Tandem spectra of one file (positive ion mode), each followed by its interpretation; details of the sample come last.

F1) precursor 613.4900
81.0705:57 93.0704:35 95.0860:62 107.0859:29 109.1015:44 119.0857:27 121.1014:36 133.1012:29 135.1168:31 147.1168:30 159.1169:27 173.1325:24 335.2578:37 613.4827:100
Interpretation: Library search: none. No formula scored well. Small ions: 173.1325 C13H17+, 159.1169 C12H15+, 147.1168 C11H15+, 135.1168 C10H15+, 133.1012 C10H13+, 121.1014 C9H13+, 119.0857 C9H11+, 109.1015 C8H13+, 107.0859 C8H11+, 95.0860 C7H11+, 93.0704 C7H9+, 81.0705 C6H9+. RT = 373 s

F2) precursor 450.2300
81.0712:7 89.0608:4 95.0869:6 109.1027:9 111.0444:13[C6H7O2+] 123.1185:3 129.0555:3 155.0702:100[C8H11O3+] 156.0739:11 173.0808:22[C8H13O4+] 217.1102:16[C13H15NO2+•] 389.1866:8 433.2070:81[C20H33O10+ loss of NH3] 434.2098:29
Interpretation: [M+NH4]+ of C20H32O10, probably 1,4,7,14,17,20-hexaoxacyclohexacosane-8,13,21,26-tetrone, O=C1CCCCC(=O)OCCOCCOC(=O)CCCCC(=O)OCCOCCO1. Likely class: Carboxylic acids and derivatives. (p = 0.73). RT = 365 s.
Structure candidates for C20H32O10 [M+NH4]+, most likely first: 1,4,7,14,17,20-hexaoxacyclohexacosane-8,13,21,26-tetrone, O=C1CCCCC(=O)OCCOCCOC(=O)CCCCC(=O)OCCOCCO1: 0.73 | not listed: 0.27

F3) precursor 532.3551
95.0869:5 143.0162:14 197.0361:6[C9H10O3P+] 261.2211:6[C18H29O+] 291.0781:33[C15H16O4P+] 292.0822:6 347.1407:62[C19H24O4P+ loss of C12H27N] 348.1441:16 403.2030:100[C23H32O4P+ loss of C8H19N] 404.2068:32 459.2655:60[C27H40O4P+ loss of C4H11N] 460.2706:19 515.3290:49[C31H48O4P+ loss of NH3] 516.3320:22
Interpretation: Best ion formula, uncertain: C31H51NO4P+. Another ion of the same compound would help confirm this. (p = 0.84). RT = 358 s

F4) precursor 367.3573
81.0705:36[C6H9+] 83.0862:27[C6H11+] 85.0661:14 85.0773:13 95.0861:32[C7H11+] 97.1027:33 109.1016:27[C8H13+] 111.1183:14 121.1028:7 123.1184:16 135.1184:6 137.1338:6[C10H17+] 326.3430:9 367.3569:100[C24H47O2+ precursor]
Interpretation: The ion is C24H47O2+. Likely class: Fatty Acyls. A better scan would help confirm this. (p = 0.96). RT = 369 s

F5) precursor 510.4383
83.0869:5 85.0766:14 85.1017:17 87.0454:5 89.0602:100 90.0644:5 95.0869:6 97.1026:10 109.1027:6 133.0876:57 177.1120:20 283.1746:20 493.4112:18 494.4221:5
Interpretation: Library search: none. No formula scored well. Small ions: 89.0602 C4H9O2+, 85.1017 C6H13+, 85.0766 C4H9N2+. Possible markers: 89.0602 (polyethylene glycol unit). RT = 353 s

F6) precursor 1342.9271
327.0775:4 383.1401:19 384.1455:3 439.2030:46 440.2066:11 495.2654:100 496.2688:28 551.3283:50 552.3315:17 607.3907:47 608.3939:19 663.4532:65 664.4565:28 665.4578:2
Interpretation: Best ion formula, uncertain: C84H130NO8P2+. Another ion of the same compound would help confirm this. Some main peaks are unassigned, so the spectrum may be mixed. RT = 359 s

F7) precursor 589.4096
81.0713:2 83.0868:1 95.0869:2 109.1022:1 145.0284:19[C9H5O2+] 146.0336:2 147.1184:1 177.0546:100[C10H9O3+] 178.0579:13 195.0679:2 259.2098:2 313.2722:3 447.3531:1
Interpretation: The ion is C35H57O7+. A better scan would help confirm this. (p = 0.91). RT = 356 s

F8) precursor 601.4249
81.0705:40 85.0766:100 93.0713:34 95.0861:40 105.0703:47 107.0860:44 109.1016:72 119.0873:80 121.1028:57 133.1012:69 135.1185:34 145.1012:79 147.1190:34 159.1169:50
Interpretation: The ion is C40H57O4+. A better scan would help confirm this. Some main peaks are unassigned, so the spectrum may be mixed. RT = 363 s

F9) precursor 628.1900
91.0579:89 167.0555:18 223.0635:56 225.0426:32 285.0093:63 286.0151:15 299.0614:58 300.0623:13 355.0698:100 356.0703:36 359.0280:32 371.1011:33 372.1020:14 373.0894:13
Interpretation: Likely siloxane background ion. (p = 0.95). RT = 356 s

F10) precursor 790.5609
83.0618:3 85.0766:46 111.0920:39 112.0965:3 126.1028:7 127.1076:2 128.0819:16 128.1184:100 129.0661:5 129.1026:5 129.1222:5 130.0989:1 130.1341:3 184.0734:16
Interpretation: Best ion formula, uncertain: C42H81NO10P+. A better scan would help confirm this. RT = 360 s

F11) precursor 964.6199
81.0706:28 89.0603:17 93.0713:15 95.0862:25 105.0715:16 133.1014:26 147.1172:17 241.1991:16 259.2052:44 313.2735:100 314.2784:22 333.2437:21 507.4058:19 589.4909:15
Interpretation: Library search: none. No formula scored well. Small ions: 147.1172 C11H15+, 133.1014 C10H13+, 95.0862 C7H11+, 89.0603 C4H9O2+, 81.0706 C6H9+. Possible markers: 89.0603 (polyethylene glycol unit). RT = 354 s

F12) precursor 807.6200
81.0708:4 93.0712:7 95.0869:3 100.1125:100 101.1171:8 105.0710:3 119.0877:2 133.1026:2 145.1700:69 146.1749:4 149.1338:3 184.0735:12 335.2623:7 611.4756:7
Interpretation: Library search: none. No formula scored well. Small ions: 145.1700 C8H21N2+, 100.1125 C6H14N+. RT = 360 s

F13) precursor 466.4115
83.0868:7 85.1017:18[C6H13+] 89.0602:100 95.0869:7 97.1015:9[C7H13+] 109.1025:7 111.1182:5 133.0860:56 177.1123:11 195.1254:5 239.1488:28[C10H23O6+] 337.2790:6 449.3847:22[C25H53O6+ loss of NH3] 450.3968:7
Interpretation: Tentatively CCCCCCCCCCCCCCCOCCOCCOCCOCCOCCO or a related isomer (C25H52O6, [M+NH4]+). Likely class: Organooxygen compounds. (p = 0.52). RT = 354 s.
Structure candidates for C25H52O6 [M+NH4]+, most likely first: CCCCCCCCCCCCCCCOCCOCCOCCOCCOCCO: 0.52 | not listed: 0.48

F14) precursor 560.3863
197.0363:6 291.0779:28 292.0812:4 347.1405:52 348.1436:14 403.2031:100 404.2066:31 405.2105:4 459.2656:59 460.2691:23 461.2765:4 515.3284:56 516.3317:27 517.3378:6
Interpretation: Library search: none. Tentative formulas, best first: C33H55NO4P+ 0.16. Precursor loses C2H7N to 515.3284. RT = 357 s

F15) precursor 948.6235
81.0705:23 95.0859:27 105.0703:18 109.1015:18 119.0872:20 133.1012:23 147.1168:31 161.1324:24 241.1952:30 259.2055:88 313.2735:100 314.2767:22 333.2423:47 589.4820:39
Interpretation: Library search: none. No formula scored well. Small ions: 161.1324 C12H17+, 147.1168 C11H15+, 133.1012 C10H13+, 109.1015 C8H13+, 105.0703 C8H9+, 95.0859 C7H11+, 81.0705 C6H9+. RT = 355 s

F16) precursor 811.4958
81.0704:5[C6H9+] 85.0290:4[C4H5O2+] 93.0702:5[C7H9+] 95.0860:5[C7H11+] 97.0290:3[C5H5O2+] 184.0735:6[C9H12O4+•] 243.0876:4[C11H15O6+] 315.1924:10[C18H28NaO3+] 519.2929:32[C27H44NaO8+] 520.2946:7 533.2721:17[C27H42NaO9+] 534.2761:6 535.2877:6[C27H44NaO9+] 811.4964:100[C45H72NaO11+ precursor]
Interpretation: Best ion formula, uncertain: C45H72NaO11+. Another ion of the same compound would help confirm this. (p = 0.56). RT = 352 s

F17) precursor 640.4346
93.0704:56[C7H9+] 105.0703:64[C8H9+] 107.0859:57[C8H11+] 109.1016:44[C8H13+] 119.0857:97[C9H11+] 121.1014:56[C9H13+] 131.0856:38[C10H11+] 133.1013:100[C10H13+] 145.1013:95[C11H13+] 147.1169:41[C11H15+] 157.1013:57[C12H13+] 159.1168:49[C12H15+] 171.1167:45[C13H15+] 173.1326:40[C13H17+]
Interpretation: Best ion formula, uncertain: C42H58NO4+. (p = 0.72). RT = 362 s

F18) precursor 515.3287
197.0361:13[C9H10O3P+] 215.0466:4[C9H12O4P+] 291.0779:46[C15H16O4P+] 292.0812:9 347.1404:61[C19H24O4P+ loss of C12H24] 348.1438:16 387.2082:5[C23H32O3P+ loss of C8H16O] 403.2031:100[C23H32O4P+ loss of C8H16] 404.2064:30 405.2119:4 459.2657:43[C27H40O4P+ loss of C4H8] 460.2689:16 461.2762:4 515.3279:13[C31H48O4P+ precursor]
Interpretation: C31H48O4P+; most likely C31H47O4P as [M+H]+. No structure assigned. (p = 0.89). RT = 357 s.
Structure candidates for C31H47O4P [M+H]+, most likely first: CC(=O)CP(=O)(Oc1ccc(C(C)(C)C)cc1C(C)(C)C)Oc1ccc(C(C)(C)C)cc1C(C)(C)C (in silico): 0.06 | CC(C)(C)c1cc2c(c(C(C)(C)C)c1)OP(=O)(O)Oc1c(cc(C(C)(C)C)cc1C(C)(C)C)CCC2: 0.06 | not listed: 0.88

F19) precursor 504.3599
235.0517:28 236.0554:4 291.1142:49[C18H15N2O2+] 292.1174:12 347.1769:100[C22H23N2O2+ loss of C10H23N] 348.1803:29 349.1825:4 377.1884:6 403.2395:48[C26H31N2O2+ loss of C6H15N] 404.2431:15 433.2498:3 459.3024:25[C30H39N2O2+ loss of C2H7N] 460.3058:10 504.3591:7[C32H46N3O2+ precursor]
Interpretation: Best ion formula, uncertain: C32H46N3O2+. A better scan would help confirm this. (p = 0.78). RT = 365 s

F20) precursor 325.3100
81.0705:30[C6H9+] 83.0861:29[C6H11+] 85.0661:15 93.0714:12 95.0860:54[C7H11+] 97.1018:28[C7H13+] 109.1016:42[C8H13+] 121.1030:15 123.1168:21[C9H15+] 135.1184:12 137.1340:11 151.0884:15 284.2985:12 325.3097:100[C21H41O2+ precursor]
Interpretation: C21H41O2+; most likely C21H40O2 as [M+H]+. No structure assigned. (p = 0.74). RT = 353 s

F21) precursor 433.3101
85.0653:100[C5H9O+] 105.0702:28[C8H9+] 107.0859:26[C8H11+] 119.0857:81[C9H11+] 121.1013:27[C9H13+] 125.0962:35[C8H13O+] 133.1013:29[C10H13+] 137.0961:28[C9H13O+] 143.0857:26[C11H11+] 145.1012:39[C11H13+] 151.1118:41[C10H15O+] 155.0703:52 157.1012:33[C12H13+] 171.1167:26[C13H15+]
Interpretation: Best ion formula, uncertain: C30H41O2+. Likely class: Prenol lipids. (p = 0.81). RT = 352 s.
Structure candidates for C30H42O3 [M+H-H2O]+, most likely first: CC(C=CC=C(C)C=CC1=C(C)CC(O)CC1(C)C)=CC=CC=C(C)C=CC(=O)C(C)(C)O: 0.06 | CC(C=CC=C(C)C=CC12OC1(C)CC(O)CC2(C)C)=CC=CC=C(C)C=CC=C(C)CO (in silico): 0.05 | not listed: 0.89

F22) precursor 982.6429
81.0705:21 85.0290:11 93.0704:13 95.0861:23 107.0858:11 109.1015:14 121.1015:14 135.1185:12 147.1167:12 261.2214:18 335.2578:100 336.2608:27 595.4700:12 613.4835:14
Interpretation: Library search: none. No formula scored well. Small ions: 147.1167 C11H15+, 121.1015 C9H13+, 109.1015 C8H13+, 107.0858 C8H11+, 95.0861 C7H11+, 93.0704 C7H9+, 85.0290 C4H5O2+, 81.0705 C6H9+. RT = 362 s

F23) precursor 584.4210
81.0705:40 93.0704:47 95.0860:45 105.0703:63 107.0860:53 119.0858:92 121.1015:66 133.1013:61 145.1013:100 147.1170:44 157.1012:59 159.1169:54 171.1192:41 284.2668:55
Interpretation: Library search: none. No formula scored well. Small ions: 159.1169 C12H15+, 157.1012 C12H13+, 147.1170 C11H15+, 145.1013 C11H13+, 133.1013 C10H13+, 121.1015 C9H13+, 119.0858 C9H11+, 107.0860 C8H11+, 105.0703 C8H9+, 95.0860 C7H11+, 93.0704 C7H9+, 81.0705 C6H9+. RT = 350 s

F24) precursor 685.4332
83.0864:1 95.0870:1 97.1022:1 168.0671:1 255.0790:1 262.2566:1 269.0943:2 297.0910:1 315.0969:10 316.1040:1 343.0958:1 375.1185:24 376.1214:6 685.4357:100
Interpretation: Best ion formula, uncertain: C42H63NaO4P+. Another ion of the same compound would help confirm this. RT = 363 s

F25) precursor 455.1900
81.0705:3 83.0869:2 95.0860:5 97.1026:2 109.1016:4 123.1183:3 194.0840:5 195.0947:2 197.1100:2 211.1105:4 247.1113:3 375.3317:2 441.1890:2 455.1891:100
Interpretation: Best ion formula, uncertain: C20H32NaO10+. Another ion of the same compound would help confirm this. RT = 350 s

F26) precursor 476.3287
235.0517:32[C12H12O3P+] 236.0552:4 291.1142:53[C16H20O3P+ loss of C12H27N] 292.1175:10 311.2945:3 347.1769:100[C20H28O3P+ loss of C8H19N] 348.1802:26 349.1836:2 403.2395:45[C24H36O3P+ loss of C4H11N] 404.2429:15 405.2459:2 447.3459:2 459.3021:20[C28H44O3P+ loss of NH3] 460.3057:8
Interpretation: Tentatively bis(2,4-ditert-butylphenyl) hydrogen phosphite, CC(C)(C)c1ccc(OP(O)Oc2ccc(C(C)(C)C)cc2C(C)(C)C)c(C(C)(C)C)c1 (C28H43O3P, [M+NH4]+). Likely class: Benzene and substituted derivatives. (p = 0.59). RT = 365 s.
Structure candidates for C28H43O3P [M+NH4]+, most likely first: bis(2,4-ditert-butylphenyl) hydrogen phosphite, CC(C)(C)c1ccc(OP(O)Oc2ccc(C(C)(C)C)cc2C(C)(C)C)c(C(C)(C)C)c1: 0.59 | not listed: 0.41

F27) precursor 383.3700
81.0705:40[C6H9+] 83.0862:23[C6H11+] 95.0860:46[C7H11+] 97.1016:24[C7H13+] 109.1015:48[C8H13+] 121.1013:20[C9H13+] 123.1170:24[C9H15+] 135.1169:39[C10H15+] 147.1169:61[C11H15+] 149.1346:26 161.1324:44[C12H17+] 175.1507:22 367.3568:49 383.3674:100[C28H47+ precursor]
Interpretation: Best ion formula, uncertain: C28H47+. (p = 0.76). RT = 371 s

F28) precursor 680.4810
137.0615:15 277.1798:11 327.0836:12 383.1411:30[C22H24O4P+] 439.2038:64[C26H32O4P+] 440.2054:19 495.2662:100[C30H40O4P+ loss of C12H27N] 496.2688:41 551.3281:55[C34H48O4P+ loss of C8H19N] 552.3316:26 607.3906:49[C38H56O4P+ loss of C4H11N] 608.3940:23 663.4537:34[C42H64O4P+ loss of NH3] 664.4573:20
Interpretation: [M+NH4]+ of C42H63O4P, probably Tris(2,4-di-tert-butylphenyl)phosphate, CC(C)(C)c1ccc(OP(=O)(Oc2ccc(C(C)(C)C)cc2C(C)(C)C)Oc2ccc(C(C)(C)C)cc2C(C)(C)C)c(C(C)(C)C)c1. Likely class: Organic phosphoric acids and derivatives. (p = 0.83). RT = 367 s.
Structure candidates for C42H63O4P [M+NH4]+, most likely first: Tris(2,4-di-tert-butylphenyl)phosphate, CC(C)(C)c1ccc(OP(=O)(Oc2ccc(C(C)(C)C)cc2C(C)(C)C)Oc2ccc(C(C)(C)C)cc2C(C)(C)C)c(C(C)(C)C)c1: 0.83 | not listed: 0.17

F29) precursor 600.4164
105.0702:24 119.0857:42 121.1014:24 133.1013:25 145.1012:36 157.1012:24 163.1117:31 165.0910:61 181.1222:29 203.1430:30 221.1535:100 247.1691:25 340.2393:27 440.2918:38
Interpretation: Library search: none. Tentative formulas, best first: C36H59NO4P+ 0.14. Small ions: 157.1012 C12H13+, 145.1012 C11H13+, 133.1013 C10H13+, 121.1014 C9H13+, 119.0857 C9H11+, 105.0702 C8H9+. RT = 350 s

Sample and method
Organism or sample type: Zea mays
MS platform: Q-Exactive
Health: healthy
Method: Q-Exactive LC-MS/MS
Project: 3D-Maize I
Tags: Maize, Metabolomics, LC-MS/MS
